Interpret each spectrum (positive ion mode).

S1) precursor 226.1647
strong (>30%): 103.076 [C5H11O2+] 209.138 [C9H21O5+ loss of NH3] 89.061 [C4H9O2+]
medium (5-30%): 133.086 100.113 147.103 [C7H15O3+ loss of C2H9NO2] 203.942 160.099 [C7H14NO3+ loss of C2H10O2] 104.080 208.947 163.941
weak (<5%): 210.144 90.064 220.908
What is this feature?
Likely COCCOCCOCCOCCO (C9H20O5, [M+NH4]+). Class: Organooxygen compounds. RT 1.3 min.
Possible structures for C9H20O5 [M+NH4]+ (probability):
COCCOCCOCCOCCO, p=0.81
none of these, p=0.19

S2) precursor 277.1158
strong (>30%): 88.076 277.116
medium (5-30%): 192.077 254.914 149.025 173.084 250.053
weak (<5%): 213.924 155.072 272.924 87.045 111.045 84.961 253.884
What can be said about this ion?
Small ions: 88.076 C4H10NO+. Tentative formulas, best first: C14H17N2O4+ (score 0.09, explains 61%). RT 1.1 min.

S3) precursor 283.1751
strong (>30%): 89.060 [C4H9O2+] 133.086
medium (5-30%): 262.013 173.997 189.992 177.114 [C8H17O4+] 283.179 [precursor] 193.099
weak (<5%): 239.151 203.002 239.092 90.064 192.009 171.983
What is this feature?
[M+H]+ of C12H26O7; best candidate, uncertain: Hexaethylene glycol, OCCOCCOCCOCCOCCOCCO. Class: Organooxygen compounds. RT 1.3 min.
Possible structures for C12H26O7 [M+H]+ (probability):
Hexaethylene glycol, OCCOCCOCCOCCOCCOCCO, p=0.69
none of these, p=0.31

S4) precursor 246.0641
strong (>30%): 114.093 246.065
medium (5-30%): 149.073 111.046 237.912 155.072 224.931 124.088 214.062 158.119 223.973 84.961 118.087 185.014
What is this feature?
Small ions: 118.087 C5H12NO2+. RT 1.1 min.

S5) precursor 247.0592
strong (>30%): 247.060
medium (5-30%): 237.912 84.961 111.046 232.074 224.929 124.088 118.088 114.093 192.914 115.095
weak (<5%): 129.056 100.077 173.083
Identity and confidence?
Ion formula probably C9H12KN4O2+. Another ion of the same compound would help confirm this. RT 1.0 min.

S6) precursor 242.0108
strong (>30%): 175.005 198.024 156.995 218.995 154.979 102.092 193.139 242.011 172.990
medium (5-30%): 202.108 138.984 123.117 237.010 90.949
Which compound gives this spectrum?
Probably not a sample metabolite as such: iron adduct ion, FeC8H12NO4+. RT 0.9 min.

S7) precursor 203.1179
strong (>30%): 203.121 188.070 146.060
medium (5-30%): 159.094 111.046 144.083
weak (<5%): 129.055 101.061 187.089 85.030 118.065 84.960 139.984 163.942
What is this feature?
Composition C12H15N2O+; not identified further. A better scan would help confirm this. RT 1.1 min.

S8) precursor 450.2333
strong (>30%): 155.070 433.206 [C20H33O10+ loss of NH3]
medium (5-30%): 434.210 173.081 217.107 [C10H17O5+] 111.046 [C6H7O2+] 389.180 [C18H29O9+ loss of C2H7NO] 156.076 83.050 [C5H7O+]
weak (<5%): 129.056 433.150 345.160 435.223 127.077
Best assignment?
Likely 1,4,7,14,17,20-hexaoxacyclohexacosane-8,13,21,26-tetrone, O=C1CCCCC(=O)OCCOCCOC(=O)CCCCC(=O)OCCOCCO1 (C20H32O10, [M+NH4]+). RT 1.4 min.
Possible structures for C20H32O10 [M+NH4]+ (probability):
1,4,7,14,17,20-hexaoxacyclohexacosane-8,13,21,26-tetrone, O=C1CCCCC(=O)OCCOCCOC(=O)CCCCC(=O)OCCOCCO1, p=0.74
none of these, p=0.26

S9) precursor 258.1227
strong (>30%): 258.123 [precursor] 155.072 123.117 [C9H15+]
medium (5-30%): 140.070 87.045 [C4H7O2+] 104.109 [C5H14NO+] 215.095 234.956 151.089 111.045 [C6H7O2+] 81.071 [C6H9+]
weak (<5%): 83.051 [C5H7O+] 103.077 [C5H11O2+] 218.946
Best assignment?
Ion C12H17N3NaO2+, likely [M+Na]+ of C12H17N3O2; structure open. Another ion of the same compound would help confirm this. RT 1.0 min.

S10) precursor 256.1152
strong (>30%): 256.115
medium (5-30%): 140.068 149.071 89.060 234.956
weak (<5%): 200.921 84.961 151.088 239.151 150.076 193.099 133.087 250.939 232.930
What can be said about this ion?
Composition C10H19NNaO5+; not identified further. A better scan would help confirm this. RT 1.1 min.

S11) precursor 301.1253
strong (>30%): 301.125 [precursor]
medium (5-30%): 89.060 283.175 133.088 136.063 149.072 [C8H9N2O+] 102.093 [C5H12NO+]
weak (<5%): 151.088 [C8H11N2O+] 178.075 155.072 274.032 278.903 235.921 90.064
What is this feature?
Ion C13H18N4NaO3+, likely [M+Na]+ of C13H18N4O3; structure open. Another ion of the same compound would help confirm this. RT 1.2 min.

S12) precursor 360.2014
strong (>30%): 102.092 [C5H12NO+] 360.201 [precursor]
medium (5-30%): 123.117 [C9H15+] 85.030 [C4H5O2+] 145.049 [C6H9O4+] 140.068 127.041 [C6H7O3+] 81.071 [C6H9+] 103.096
weak (<5%): 97.029 [C5H5O2+] 124.121 84.082 242.120 128.108
Best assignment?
Ion C17H30NO7+, likely [M+H]+ of C17H29NO7; structure open. A better scan would help confirm this. RT 1.3 min.
Possible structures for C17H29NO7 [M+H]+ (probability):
CC1(C)CC(OC(=O)CC(CC(=O)O)C(=O)O)CC(C)(C)N1CCO (in silico), p=0.11
none of these, p=0.89

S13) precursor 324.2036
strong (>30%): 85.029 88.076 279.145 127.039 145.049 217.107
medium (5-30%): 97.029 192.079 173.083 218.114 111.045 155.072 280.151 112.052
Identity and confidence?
Neutral losses: C2H7N to 279.145. Small ions: 88.076 C4H10NO+. Tentative formulas, best first: C14H30NO7+ (score 0.30, explains 83%). RT 1.2 min.

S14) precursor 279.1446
strong (>30%): 88.076 [C4H10NO+]
medium (5-30%): 219.076 [C11H11N2O3+ loss of C2H8N2] 192.077 [C9H10N3O2+ loss of C4H9NO] 193.100 279.145 [precursor] 237.091 89.060 149.025 [C8H5O3+] 136.063 228.917 89.081
weak (<5%): 262.123 107.072 [C4H11O3+] 200.922
Annotation?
Ion C13H19N4O3+, likely [M+H]+ of C13H18N4O3; structure open. RT 1.1 min.

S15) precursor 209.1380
strong (>30%): 103.076 [C5H11O2+] 89.060 [C4H9O2+] 191.118
medium (5-30%): 192.080 133.086 149.107 149.073 191.081 203.941 200.919 150.091 104.079 175.050 185.928
Identity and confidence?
Likely COCCOCCOCCOCCO (C9H20O5, [M+H]+). Class: Organooxygen compounds. RT 1.2 min.
Possible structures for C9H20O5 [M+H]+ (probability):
COCCOCCOCCOCCO, p=0.74
none of these, p=0.26

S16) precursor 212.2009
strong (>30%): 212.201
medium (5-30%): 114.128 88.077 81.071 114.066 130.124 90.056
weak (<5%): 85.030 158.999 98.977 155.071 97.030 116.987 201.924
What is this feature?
Composition C13H26NO+; not identified further. A better scan would help confirm this. RT 1.0 min.

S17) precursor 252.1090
strong (>30%): 192.077 [C9H10N3O2+ loss of CH4N2O] 235.083 [C10H11N4O3+ loss of NH3] 191.081 103.077 [C5H11O2+] 89.060 [C4H9O2+]
medium (5-30%): 149.073 [C8H9N2O+] 175.053 208.111 209.106 133.086 252.112 [precursor] 193.100 166.100 [C8H12N3O+ loss of C2H2N2O2] 103.041 [C4H7O3+]
Annotation?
Ion C10H14N5O3+, likely [M+H]+ of C10H13N5O3; structure open. RT 1.1 min.

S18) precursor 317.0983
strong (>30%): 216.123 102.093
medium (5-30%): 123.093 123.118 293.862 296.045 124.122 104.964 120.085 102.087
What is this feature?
Small ions: 123.118 C9H15+, 123.093 C7H11N2+. RT 0.9 min.

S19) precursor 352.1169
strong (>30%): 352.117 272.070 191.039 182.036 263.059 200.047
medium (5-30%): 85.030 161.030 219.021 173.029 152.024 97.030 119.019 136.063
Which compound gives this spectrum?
Small ions: 85.030 C4H5O2+. Tentative formulas, best first: C12H22N3O7S+ (score 0.11, explains 94%). RT 0.9 min.

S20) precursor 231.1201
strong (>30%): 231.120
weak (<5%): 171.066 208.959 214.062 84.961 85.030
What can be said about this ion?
Ion formula probably C9H20NaO5+. A better scan would help confirm this. RT 1.3 min.

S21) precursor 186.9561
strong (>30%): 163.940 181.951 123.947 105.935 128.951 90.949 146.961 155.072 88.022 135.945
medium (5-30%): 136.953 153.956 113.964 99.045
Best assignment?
Reads as inorganic or metal-containing ion. RT 1.3 min.

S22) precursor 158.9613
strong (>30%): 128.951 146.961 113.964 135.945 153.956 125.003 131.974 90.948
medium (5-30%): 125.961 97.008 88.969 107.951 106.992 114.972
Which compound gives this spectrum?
Reads as inorganic or metal-containing ion. RT 0.9 min.

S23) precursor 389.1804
strong (>30%): 155.070 149.023 [C8H5O3+] 389.180 [precursor] 173.081
medium (5-30%): 111.046 [C6H7O2+] 217.110 167.034 [C8H7O4+] 156.076 83.051 [C5H7O+] 127.077 [C7H11O2+] 129.055 [C6H9O3+] 345.154 [C16H25O8+ loss of C2H4O]
weak (<5%): 174.087 261.137
Best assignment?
[M+H]+ of C18H28O9; best candidate, uncertain: 1,4,7,14,17-pentaoxacyclotricosane-8,13,18,23-tetrone, O=C1CCCCC(=O)OCCOC(=O)CCCCC(=O)OCCOCCO1. RT 1.3 min.
Possible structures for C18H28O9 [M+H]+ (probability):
1,4,7,14,17-pentaoxacyclotricosane-8,13,18,23-tetrone, O=C1CCCCC(=O)OCCOC(=O)CCCCC(=O)OCCOCCO1, p=0.65
none of these, p=0.35

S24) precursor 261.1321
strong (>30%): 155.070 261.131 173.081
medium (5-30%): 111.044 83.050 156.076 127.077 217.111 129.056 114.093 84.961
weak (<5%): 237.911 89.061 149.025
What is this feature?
Probably not a sample metabolite as such: magnesium adduct ion, MgC12H19N3O2+. RT 1.2 min.

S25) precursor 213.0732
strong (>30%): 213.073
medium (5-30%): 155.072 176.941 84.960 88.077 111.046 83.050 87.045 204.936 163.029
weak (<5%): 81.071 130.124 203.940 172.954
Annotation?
Ion formula probably C8H14NaO5+. A better scan would help confirm this. RT 1.2 min.

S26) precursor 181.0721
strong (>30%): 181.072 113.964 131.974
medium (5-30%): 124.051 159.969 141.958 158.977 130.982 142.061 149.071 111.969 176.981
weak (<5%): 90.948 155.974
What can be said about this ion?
Composition C7H9N4O2+; not identified further. Some main peaks are unassigned, so the spectrum may be mixed. RT 1.0 min.

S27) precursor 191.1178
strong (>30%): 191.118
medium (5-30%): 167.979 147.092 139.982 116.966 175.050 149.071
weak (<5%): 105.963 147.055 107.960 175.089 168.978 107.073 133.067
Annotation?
Ion formula probably C11H15N2O+. A better scan would help confirm this. RT 1.0 min.

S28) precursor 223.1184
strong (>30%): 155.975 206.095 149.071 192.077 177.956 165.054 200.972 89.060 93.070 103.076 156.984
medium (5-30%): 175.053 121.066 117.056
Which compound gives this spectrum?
Composition C9H19O6+; not identified further. A better scan would help confirm this. Some main peaks are unassigned, so the spectrum may be mixed. RT 1.1 min.

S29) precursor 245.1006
strong (>30%): 245.100 [precursor]
medium (5-30%): 114.092 [C6H12NO+] 214.058 [C9H9N3NaO2+ loss of CH5N] 155.072 85.029 [C4H5O2+]
weak (<5%): 158.120 175.008 203.025 228.078 111.046 [C6H7O2+] 156.996 187.098 84.961 215.064
Best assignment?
Ion formula probably C10H14N4NaO2+. A better scan would help confirm this. RT 1.3 min.

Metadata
Species: Homo sapiens
Instrument: Q Exactive
Preparation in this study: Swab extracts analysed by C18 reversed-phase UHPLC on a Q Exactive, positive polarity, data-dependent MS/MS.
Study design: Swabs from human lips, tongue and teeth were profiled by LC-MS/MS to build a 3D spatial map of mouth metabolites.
Material: mouth swab
Method: C18 RP-UHPLC, Q Exactive, positive mode
Dataset: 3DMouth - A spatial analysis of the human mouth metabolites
